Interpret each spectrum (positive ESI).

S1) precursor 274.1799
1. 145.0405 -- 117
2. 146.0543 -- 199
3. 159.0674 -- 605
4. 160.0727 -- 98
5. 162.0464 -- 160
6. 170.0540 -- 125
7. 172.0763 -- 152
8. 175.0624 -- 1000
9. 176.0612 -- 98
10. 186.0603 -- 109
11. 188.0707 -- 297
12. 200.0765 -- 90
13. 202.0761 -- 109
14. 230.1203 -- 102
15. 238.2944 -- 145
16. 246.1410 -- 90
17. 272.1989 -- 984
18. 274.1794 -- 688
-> Likely formula C17H23NO2 ([M+H]+, ion C17H24NO2+). Class: Quinolines and derivatives. This scan alone may not settle the call. Estimated probability 0.81. tR 7.7 min.
Fragment ions: 172.0763 C11H10NO+; 188.0707 C11H10NO2+ (C6H14 lost); 230.1203 C14H16NO2+ (C3H8 lost); 274.1794 precursor
Candidates for C17H23NO2 [M+H]+, with the chance of each: 1-hydroxy-2-octylquinolin-4-one, CCCCCCCCc1cc(=O)c2ccccc2n1O 12%; 3-hydroxy-2-octyl-1H-quinolin-4-one, CCCCCCCCc1nc2ccccc2c(O)c1O (in silico) 6%; 2-heptyl-1-methoxy-4(1H)-quinolinone, CCCCCCCc1cc(=O)c2ccccc2n1OC 5%; other 77%

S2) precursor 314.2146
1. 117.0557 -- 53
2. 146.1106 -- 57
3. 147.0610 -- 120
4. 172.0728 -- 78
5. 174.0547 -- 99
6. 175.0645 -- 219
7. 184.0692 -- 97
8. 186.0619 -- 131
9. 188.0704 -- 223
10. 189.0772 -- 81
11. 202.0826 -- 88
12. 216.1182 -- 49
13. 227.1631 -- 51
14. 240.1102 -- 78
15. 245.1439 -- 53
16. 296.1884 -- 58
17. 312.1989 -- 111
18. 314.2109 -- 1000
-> Best ion formula, uncertain: C20H28NO2+. tR 8.0 min.

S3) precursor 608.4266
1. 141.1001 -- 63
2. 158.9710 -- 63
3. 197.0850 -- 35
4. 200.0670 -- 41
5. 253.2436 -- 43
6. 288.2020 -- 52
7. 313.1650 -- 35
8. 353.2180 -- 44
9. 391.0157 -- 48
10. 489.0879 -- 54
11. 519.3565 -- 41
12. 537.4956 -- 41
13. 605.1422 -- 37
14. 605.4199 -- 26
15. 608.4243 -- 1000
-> Best ion formula, uncertain: C31H63NO8P+. This scan alone may not settle the call. tR 8.0 min.

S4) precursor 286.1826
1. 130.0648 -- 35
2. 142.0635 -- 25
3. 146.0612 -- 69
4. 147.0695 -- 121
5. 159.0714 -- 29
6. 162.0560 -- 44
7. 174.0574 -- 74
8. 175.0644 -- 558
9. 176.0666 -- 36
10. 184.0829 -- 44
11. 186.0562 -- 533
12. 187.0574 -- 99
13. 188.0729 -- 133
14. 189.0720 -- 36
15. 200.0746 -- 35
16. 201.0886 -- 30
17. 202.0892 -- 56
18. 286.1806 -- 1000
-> Reads as calcium adduct ion (CaC15H29NNa+). Estimated probability 0.79. tR 8.0 min.

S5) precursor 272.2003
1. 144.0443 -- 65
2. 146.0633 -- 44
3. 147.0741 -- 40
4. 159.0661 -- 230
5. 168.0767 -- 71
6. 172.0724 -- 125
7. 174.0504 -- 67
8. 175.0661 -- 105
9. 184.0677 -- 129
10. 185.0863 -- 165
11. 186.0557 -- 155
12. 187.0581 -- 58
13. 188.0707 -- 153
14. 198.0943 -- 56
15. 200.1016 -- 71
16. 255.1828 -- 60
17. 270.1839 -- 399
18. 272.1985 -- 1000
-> Likely formula C18H25NO ([M+H]+, ion C18H26NO+). tR 8.2 min.

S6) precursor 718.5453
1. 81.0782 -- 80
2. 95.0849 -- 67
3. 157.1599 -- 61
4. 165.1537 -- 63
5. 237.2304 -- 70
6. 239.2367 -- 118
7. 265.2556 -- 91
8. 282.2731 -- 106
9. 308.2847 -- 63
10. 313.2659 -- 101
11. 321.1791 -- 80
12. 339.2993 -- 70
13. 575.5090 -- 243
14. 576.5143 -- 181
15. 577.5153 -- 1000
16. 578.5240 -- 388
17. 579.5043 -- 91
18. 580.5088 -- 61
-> Best ion formula, uncertain: C39H77NO8P+. Class: Glycerophospholipids. Estimated probability 0.87. tR 8.6 min.
Fragment ions: 95.0849 C7H11+; 157.1599 C10H21O+; 239.2367 C16H31O+; 265.2556 C18H33O+; 575.5090 C37H67O4+; 577.5153 C37H69O4+; 578.5240 C33H73NO4P+; 580.5088 C32H71NO5P+

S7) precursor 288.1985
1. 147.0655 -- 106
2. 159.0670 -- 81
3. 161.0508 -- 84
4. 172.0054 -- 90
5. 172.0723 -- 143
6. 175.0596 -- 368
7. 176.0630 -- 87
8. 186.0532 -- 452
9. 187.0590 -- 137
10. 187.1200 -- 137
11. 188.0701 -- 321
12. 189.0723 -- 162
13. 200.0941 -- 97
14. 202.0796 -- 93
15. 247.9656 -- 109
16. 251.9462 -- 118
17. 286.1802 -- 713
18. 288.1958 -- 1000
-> Best ion formula, uncertain: C18H26NO2+. This scan alone may not settle the call. tR 8.7 min.

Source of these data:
Sample origin: Pseudomonas aeruginosa
Acquired on: microTOF LC
Strain: PA14
Extract: ethyl acetate/methanol
Genotype: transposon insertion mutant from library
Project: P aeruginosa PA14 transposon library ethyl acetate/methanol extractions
